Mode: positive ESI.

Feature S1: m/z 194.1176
1) 194.118:100.0 <C11H16NO2+ precursor>
2) 135.044:57.6 <C8H7O2+ (C3H9N lost)>
3) 58.066:13.9 <C3H8N+>
4) 89.060:3.7
5) 107.049:2.7 <C7H7O+ (C4H9NO lost)>
6) 188.924:2.5
7) 170.973:2.4
8) 142.978:1.9
9) 136.047:1.8
10) 133.086:1.7
Result: Tentatively (4-carboxyphenyl)methyl-trimethylazanium, C[N+](C)(C)Cc1ccc(C(=O)O)cc1 (C11H16NO2, [M]+). Estimated probability 0.56. Retention time: 65 s.
Candidates for C11H16NO2 [M]+, with the chance of each: (4-carboxyphenyl)methyl-trimethylazanium, C[N+](C)(C)Cc1ccc(C(=O)O)cc1, p=0.56; (3-carboxyphenyl)methyl-trimethylazanium, C[N+](C)(C)Cc1cccc(C(=O)O)c1, p=0.06; something else, p=0.38

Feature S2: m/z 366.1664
1) 142.050:100.0 <C6H8NO3+>
2) 84.045:80.4 <C4H6NO+>
3) 178.073:63.5
4) 72.081:40.3 <C4H10N+>
5) 70.065:36.2 <C4H8N+>
6) 84.081:34.9 <C5H10N+>
7) 114.055:34.1 <C5H8NO2+>
8) 102.055:32.8 <C4H8NO2+>
9) 114.066:29.7 <C4H8N3O+>
10) 86.097:26.3 <C5H12N+>
Result: Best ion formula, uncertain: C17H24N3O6+. Estimated probability 0.57. Retention time: 59 s.

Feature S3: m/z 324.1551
1) 120.081:100.0 <C8H10N+>
2) 166.086:91.9 <C9H12NO2+>
3) 131.081:56.0 <C5H11N2O2+>
4) 159.076:49.8 <C6H11N2O3+>
5) 84.081:38.1 <C5H10N+>
6) 72.081:35.3 <C4H10N+>
7) 70.065:32.4 <C4H8N+>
8) 86.097:32.0 <C5H12N+>
9) 113.071:27.5 <C5H9N2O+>
10) 86.060:16.6 <C4H8NO+>
Result: [M+H]+ of C15H21N3O5; probably Ala-Ser-Phe, CC(N)C(=O)NC(CO)C(=O)NC(Cc1ccccc1)C(=O)O or a near isomer. Likely class: Polypeptides. Estimated probability 0.74. Retention time: 65 s.
Candidates for C15H21N3O5 [M+H]+, with the chance of each: Ala-Ser-Phe, CC(N)C(=O)NC(CO)C(=O)NC(Cc1ccccc1)C(=O)O, p=0.74; something else, p=0.26

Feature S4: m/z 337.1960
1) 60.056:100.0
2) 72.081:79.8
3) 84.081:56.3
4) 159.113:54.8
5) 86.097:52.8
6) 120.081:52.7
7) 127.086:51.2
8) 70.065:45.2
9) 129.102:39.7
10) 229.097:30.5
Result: Low-mass fragments fit 159.113 C7H15N2O2+, 120.081 C8H10N+, 86.097 C5H12N+, 84.081 C5H10N+, 72.081 C4H10N+, 70.065 C4H8N+. Possible markers: 120.081 (phenylalanine immonium), 86.097 (leucine or isoleucine immonium), 84.081 (lysine or pipecolate immonium). Retention time: 51 s.

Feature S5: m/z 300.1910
1) 114.066:100.0 <C4H8N3O+>
2) 70.065:66.7 <C4H8N+>
3) 229.155:46.3 <C11H21N2O3+ (C3H5NO lost)>
4) 141.102:24.8 <C7H13N2O+>
5) 169.097:19.6 <C8H13N2O2+>
6) 86.097:14.6 <C5H12N+>
7) 187.108:12.6 <C8H15N2O3+>
8) 84.081:12.1 <C5H10N+>
9) 300.191:11.5 <C14H26N3O4+ precursor>
10) 84.044:10.4 <C4H6NO+>
Result: Ion C14H26N3O4+, likely [M+H]+ of C14H25N3O4; structure open. Estimated probability 0.85. Retention time: 62 s.

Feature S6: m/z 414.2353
1) 70.065:100.0 <C4H8N+>
2) 86.097:71.8 <C5H12N+>
3) 308.161:12.2 <C15H22N3O4+>
4) 183.149:9.0 <C10H19N2O+>
5) 414.241:8.2
6) 84.081:7.9 <C5H10N+>
7) 187.107:7.9
8) 130.086:6.8 <C6H12NO2+>
9) 300.190:6.7
10) 195.076:6.1 <C9H11N2O3+>
Result: Ion C18H32N5O6+, likely [M+H]+ of C18H31N5O6; structure open. Estimated probability 0.89. Retention time: 68 s.

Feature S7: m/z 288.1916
1) 143.118:100.0 <C7H15N2O+>
2) 72.081:74.6 <C4H10N+>
3) 171.113:34.6 <C8H15N2O2+>
4) 261.054:31.4
5) 84.081:13.6 <C5H10N+>
6) 279.065:10.6
7) 86.096:10.3 <C5H12N+>
8) 217.066:6.7
9) 147.113:6.4 <C6H15N2O2+>
10) 130.086:6.3 <C6H12NO2+>
Result: [M+H]+ of C13H25N3O4; a weak lead is Ala-Val-Val, CC(N)C(=O)NC(C(=O)NC(C(=O)O)C(C)C)C(C)C or something close to it. Estimated probability 0.54. Retention time: 49 s.
Candidates for C13H25N3O4 [M+H]+, with the chance of each: Ala-Val-Val, CC(N)C(=O)NC(C(=O)NC(C(=O)O)C(C)C)C(C)C, p=0.54; something else, p=0.46

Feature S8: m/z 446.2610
1) 72.081:100.0 <C4H10N+>
2) 228.134:48.9 <C10H18N3O3+>
3) 86.097:40.6 <C5H12N+>
4) 117.102:26.9 <C5H13N2O+>
5) 201.124:14.0 <C9H17N2O3+>
6) 211.108:8.1 <C10H15N2O3+>
7) 102.055:8.0 <C4H8NO2+>
8) 197.129:7.5 <C10H17N2O2+>
9) 219.135:6.5 <C9H19N2O4+>
10) 70.066:6.4 <C4H8N+>
Result: Ion C19H36N5O7+, likely [M+H]+ of C19H35N5O7; structure open. Estimated probability 0.76. Retention time: 69 s.

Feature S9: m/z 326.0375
1) 326.038:100.0 <C11H12N5O3S2+ precursor>
2) 308.026:68.8 <C11H10N5O2S2+ (H2O lost)>
3) 233.036:50.8 <C9H7N5OS+•>
4) 261.031:39.7 <C10H7N5O2S+•>
5) 246.044:20.5 <C10H8N5OS+ (CH4O2S lost)>
6) 260.024:19.9 <C10H6N5O2S+ (CH6OS lost)>
7) 232.029:15.4 <C9H6N5OS+ (C2H6O2S lost)>
8) 295.018:10.8 <C10H9N5O2S2+•>
9) 279.023:9.5 <C10H9N5OS2+•>
10) 279.996:9.5 <C9H6N5O2S2+ (C2H6O lost)>
Result: [M+H]+ of C11H11N5O3S2, probably Urothion, CSc1c(C(O)CO)sc2nc3nc(N)[nH]c(=O)c3nc12. Estimated probability 0.77. Retention time: 69 s.
Candidates for C11H11N5O3S2 [M+H]+, with the chance of each: Urothion, CSc1c(C(O)CO)sc2nc3nc(N)[nH]c(=O)c3nc12, p=0.77; something else, p=0.23

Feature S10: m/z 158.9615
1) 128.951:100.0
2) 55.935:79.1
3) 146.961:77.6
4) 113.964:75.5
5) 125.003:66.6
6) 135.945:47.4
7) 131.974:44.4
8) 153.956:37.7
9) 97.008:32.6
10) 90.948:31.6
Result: Likely inorganic or metal-containing ion. Estimated probability 0.80. Retention time: 68 s.

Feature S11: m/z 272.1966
1) 100.076:100.0 <C5H10NO+>
2) 212.176:56.1 <C11H22N3O+ (C2H4O2 lost)>
3) 171.149:35.6 <C9H19N2O+>
4) 230.187:24.8 <C11H24N3O2+ (C2H2O lost)>
5) 213.160:24.2 <C11H21N2O2+ (C2H5NO lost)>
6) 86.097:19.9 <C5H12N+>
7) 70.065:17.5 <C4H8N+>
8) 272.197:17.4 <C13H26N3O3+ precursor>
9) 114.091:17.1 <C6H12NO+>
10) 84.081:11.6 <C5H10N+>
Result: Tentatively N-[4-[3-acetamidopropyl(acetyl)amino]butyl]acetamide, CC(=O)NCCCCN(CCCNC(C)=O)C(C)=O (C13H25N3O3, [M+H]+). Likely class: Carboxylic acids and derivatives. Estimated probability 0.56. Retention time: 58 s.
Candidates for C13H25N3O3 [M+H]+, with the chance of each: N-[4-[3-acetamidopropyl(acetyl)amino]butyl]acetamide, CC(=O)NCCCCN(CCCNC(C)=O)C(C)=O, p=0.56; something else, p=0.44

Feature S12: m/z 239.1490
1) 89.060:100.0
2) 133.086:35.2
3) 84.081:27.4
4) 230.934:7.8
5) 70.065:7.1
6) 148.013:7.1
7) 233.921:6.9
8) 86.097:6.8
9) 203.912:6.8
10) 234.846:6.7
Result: Low-mass fragments fit 133.086 C6H13O3+, 89.060 C4H9O2+, 86.097 C5H12N+, 84.081 C5H10N+, 70.065 C4H8N+. Possible markers: 133.086 (polyethylene glycol unit), 89.060 (polyethylene glycol unit), 84.081 (lysine or pipecolate immonium). Retention time: 67 s.

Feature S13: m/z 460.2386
1) 86.097:100.0 <C5H12N+>
2) 72.081:42.1 <C4H10N+>
3) 133.061:20.0 <C4H9N2O3+>
4) 186.124:10.7 <C8H16N3O2+>
5) 70.066:10.4 <C4H8N+>
6) 84.044:10.2 <C4H6NO+>
7) 214.119:9.5 <C9H16N3O3+>
8) 203.140:8.9 <C9H19N2O3+>
9) 84.081:8.7 <C5H10N+>
10) 129.103:8.3 <C6H13N2O+>
Result: Best ion formula, uncertain: C19H34N5O8+. Estimated probability 0.88. Retention time: 54 s.

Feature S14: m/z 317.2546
1) 86.096:100.0 <C5H12N+>
2) 70.065:96.5 <C4H8N+>
3) 212.176:94.2 <C11H22N3O+>
4) 272.197:92.5 <C13H26N3O3+ (C2H7N lost)>
5) 100.076:86.9 <C5H10NO+>
6) 84.081:38.3 <C5H10N+>
7) 230.187:38.1 <C11H24N3O2+ (C4H9NO lost)>
8) 171.149:35.8 <C9H19N2O+>
9) 72.081:34.4 <C4H10N+>
10) 132.102:32.7 <C6H14NO2+>
Result: Best ion formula, uncertain: C15H33N4O3+. Another ion of the same compound would help confirm this. Estimated probability 0.63. Retention time: 59 s.

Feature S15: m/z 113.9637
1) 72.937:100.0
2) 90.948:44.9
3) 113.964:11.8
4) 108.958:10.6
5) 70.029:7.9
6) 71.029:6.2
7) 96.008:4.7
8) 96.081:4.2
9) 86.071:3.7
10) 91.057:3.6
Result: Reads as iron adduct ion (FeC2H4NO+). Estimated probability 0.97. Retention time: 66 s.

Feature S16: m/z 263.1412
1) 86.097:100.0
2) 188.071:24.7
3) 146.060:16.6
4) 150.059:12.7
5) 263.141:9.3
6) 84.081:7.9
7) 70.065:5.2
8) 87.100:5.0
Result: Ion C11H21N2O5+, likely [M+H]+ of C11H20N2O5; structure open. The selected precursor is its M+2 isotope peak. Estimated probability 0.75. Retention time: 55 s.

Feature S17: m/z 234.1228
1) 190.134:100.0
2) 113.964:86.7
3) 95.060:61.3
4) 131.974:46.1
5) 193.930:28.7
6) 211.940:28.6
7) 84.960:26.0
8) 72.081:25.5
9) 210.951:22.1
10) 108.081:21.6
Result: Mass differences fit CO2 to 190.134. Low-mass fragments fit 108.081 C7H10N+, 95.060 C5H7N2+, 72.081 C4H10N+. Retention time: 62 s.

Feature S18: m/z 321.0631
1) 159.028:100.0 <C5H4N4NaO+>
2) 72.081:14.7 <C4H10N+>
3) 70.065:12.9 <C4H8N+>
4) 84.081:7.5 <C5H10N+>
5) 86.097:5.3 <C5H12N+>
6) 110.072:5.2 <C5H8N3+>
7) 116.071:5.1 <C5H10NO2+>
8) 175.034:4.7
9) 127.087:4.0
10) 75.110:3.0
Result: Tentatively 5'-Methylthioinosine, CSCC1OC(n2cnc3c(=O)[nH]cnc32)C(O)C1O (C11H14N4O4S, [M+Na]+). Estimated probability 0.53. Retention time: 70 s.
Candidates for C11H14N4O4S [M+Na]+, with the chance of each: 5'-Methylthioinosine, CSCC1OC(n2cnc3c(=O)[nH]cnc32)C(O)C1O, p=0.53; CC1(n2cnc3c(=O)[nH]cnc32)OC(CO)C(O)C1S, p=0.05; CSC1OC(Cn2cnc3c(=O)[nH]cnc32)C(O)C1O, p=0.04; something else, p=0.38

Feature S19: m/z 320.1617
1) 72.081:100.0 <C4H10N+>
2) 70.065:59.2 <C4H8N+>
3) 143.118:56.6 <C7H15N2O+>
4) 86.096:41.9 <C5H12N+>
5) 150.058:36.5 <C5H12NO2S+>
6) 148.060:34.7 <C5H10NO4+>
7) 104.053:30.2 <C4H10NS+>
8) 84.044:30.1 <C4H6NO+>
9) 146.063:26.7 <C6H12NOS+>
10) 84.081:26.5 <C5H10N+>
Result: Ion C13H26N3O4S+, likely [M+H]+ of C13H25N3O4S; structure open. Estimated probability 0.94. Retention time: 57 s.
Candidates for C13H25N3O4S [M+H]+, with the chance of each: Val-Ala-Met, CSCCC(NC(=O)C(C)NC(=O)C(N)C(C)C)C(=O)O, p=0.28; something else, p=0.72

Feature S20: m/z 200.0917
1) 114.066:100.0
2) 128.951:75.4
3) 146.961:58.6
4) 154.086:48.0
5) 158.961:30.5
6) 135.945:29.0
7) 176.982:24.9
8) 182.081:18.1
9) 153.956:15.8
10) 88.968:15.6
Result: Ion formula C9H14NO4+; adduct and structure open. A better scan would help confirm this. Some main peaks are unassigned, so the spectrum may be mixed. Retention time: 52 s.

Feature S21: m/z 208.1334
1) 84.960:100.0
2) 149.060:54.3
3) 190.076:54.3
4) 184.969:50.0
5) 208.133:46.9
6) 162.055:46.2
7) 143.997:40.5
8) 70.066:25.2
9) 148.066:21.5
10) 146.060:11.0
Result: Best ion formula, uncertain: C12H18NO2+. Some main peaks are unassigned, so the spectrum may be mixed. Retention time: 56 s.

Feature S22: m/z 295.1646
1) 86.097:100.0 <C5H12N+>
2) 84.081:10.9 <C5H10N+>
3) 182.082:10.4 <C9H12NO3+>
4) 136.076:10.4 <C8H10NO+>
5) 120.081:10.3 <C8H10N+>
6) 72.081:9.6 <C4H10N+>
7) 165.055:6.8 <C9H9O3+>
8) 87.100:4.6
9) 295.166:4.1 <C15H23N2O4+ precursor>
Result: [M+H]+ of C15H22N2O4; a weak lead is H-Leu-Tyr-OH, CC(C)CC(N)C(=O)NC(Cc1ccc(O)cc1)C(=O)O or something close to it. Estimated probability 0.54. Retention time: 67 s.
Candidates for C15H22N2O4 [M+H]+, with the chance of each: H-Leu-Tyr-OH, CC(C)CC(N)C(=O)NC(Cc1ccc(O)cc1)C(=O)O, p=0.54; Ile-Tyr, CCC(C)C(N)C(=O)NC(Cc1ccc(O)cc1)C(=O)O, p=0.11; something else, p=0.35

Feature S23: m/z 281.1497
1) 281.149:100.0 <C14H21N2O4+ precursor>
2) 86.096:45.9 <C5H12N+>
3) 160.079:45.1
4) 195.113:40.2 <C10H15N2O2+ (C4H6O2 lost)>
5) 72.081:25.2 <C4H10N+>
6) 84.081:23.4 <C5H10N+>
7) 87.044:11.0 <C4H7O2+>
8) 258.029:10.8
9) 70.066:9.4 <C4H8N+>
10) 240.019:9.3
Result: Best ion formula, uncertain: C14H21N2O4+. A better scan would help confirm this. Estimated probability 0.76. Retention time: 70 s.

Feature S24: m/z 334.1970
1) 130.086:100.0 <C6H12NO2+>
2) 175.108:83.9 <C7H15N2O3+>
3) 203.102:60.7 <C8H15N2O4+>
4) 74.060:39.2 <C3H8NO+>
5) 157.097:39.1 <C7H13N2O2+>
6) 86.096:36.5 <C5H12N+>
7) 272.160:24.6 <C12H22N3O4+ (C2H6O2 lost)>
8) 132.102:19.2 <C6H14NO2+>
9) 112.076:17.4 <C6H10NO+>
10) 233.150:17.0 <C10H21N2O4+>
Result: [M+H]+ of C14H27N3O6; a weak lead is Thr-Thr-Leu, CC(C)CC(NC(=O)C(NC(=O)C(N)C(C)O)C(C)O)C(=O)O or something close to it. Estimated probability 0.51. Retention time: 59 s.
Candidates for C14H27N3O6 [M+H]+, with the chance of each: Thr-Thr-Leu, CC(C)CC(NC(=O)C(NC(=O)C(N)C(C)O)C(C)O)C(=O)O, p=0.15; Thr-Thr-Ile, CCC(C)C(NC(=O)C(NC(=O)C(N)C(C)O)C(C)O)C(=O)O, p=0.11; something else, p=0.74

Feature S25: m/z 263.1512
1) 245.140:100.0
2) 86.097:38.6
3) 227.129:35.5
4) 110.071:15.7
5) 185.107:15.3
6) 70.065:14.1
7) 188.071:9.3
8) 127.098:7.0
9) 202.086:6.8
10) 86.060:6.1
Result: Mass differences fit H2O to 245.140, 2 H2O to 227.129. Formula candidates: C13H19N4O2+ (score 0.57, explains 88%). If right, neutral C13H18N4O2, [M+H]+. Under C13H19N4O2+: main product ions: 245.140 C13H17N4O+, 227.129 C13H15N4+, 202.086 C12H12NO2+, 188.071 C11H10NO2+, 185.107 C12H13N2+, 127.098 C5H11N4+, 110.071 C5H8N3+, 86.097 C5H12N+, 86.060 C4H8NO+, 70.065 C4H8N+. Retention time: 66 s.

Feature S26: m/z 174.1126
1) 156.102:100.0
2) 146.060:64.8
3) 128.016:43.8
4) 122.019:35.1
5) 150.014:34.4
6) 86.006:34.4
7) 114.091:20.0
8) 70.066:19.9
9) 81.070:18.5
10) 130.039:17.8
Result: Ion C8H16NO3+, likely [M+H]+ of C8H15NO3; structure open. Some main peaks are unassigned, so the spectrum may be mixed. Retention time: 65 s.

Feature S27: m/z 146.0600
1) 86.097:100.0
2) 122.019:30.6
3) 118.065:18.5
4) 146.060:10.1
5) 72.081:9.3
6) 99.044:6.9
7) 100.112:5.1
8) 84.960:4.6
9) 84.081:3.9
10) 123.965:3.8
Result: Ion formula C9H8NO+; adduct and structure open. Some main peaks are unassigned, so the spectrum may be mixed. Retention time: 53 s.

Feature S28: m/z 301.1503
1) 114.066:100.0 <C4H8N3O+>
2) 70.065:11.5 <C4H8N+>
3) 86.096:10.5 <C5H12N+>
4) 301.148:7.0 <C12H21N4O5+ precursor>
5) 178.072:5.6
6) 84.081:5.3 <C5H10N+>
7) 166.061:4.5 <C7H8N3O2+>
8) 72.081:4.5 <C4H10N+>
9) 229.155:4.3 <C11H21N2O3+ (CN2O2 lost)>
10) 84.045:3.9
Result: Ion C12H21N4O5+, likely [M+H]+ of C12H20N4O5; structure open. Estimated probability 0.85. Retention time: 58 s.

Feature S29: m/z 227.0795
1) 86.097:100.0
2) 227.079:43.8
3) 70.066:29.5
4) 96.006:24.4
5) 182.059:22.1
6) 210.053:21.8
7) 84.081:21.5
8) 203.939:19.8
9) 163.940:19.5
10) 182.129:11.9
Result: Ion formula C11H12N2NaO2+; adduct and structure open. Retention time: 50 s.

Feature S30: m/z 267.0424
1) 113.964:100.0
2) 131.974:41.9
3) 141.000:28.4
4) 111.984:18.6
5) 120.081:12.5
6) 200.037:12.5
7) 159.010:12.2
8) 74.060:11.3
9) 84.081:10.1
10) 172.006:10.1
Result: Reads as iron adduct ion (FeC10H15N2O3+). Estimated probability 0.91. Retention time: 59 s.
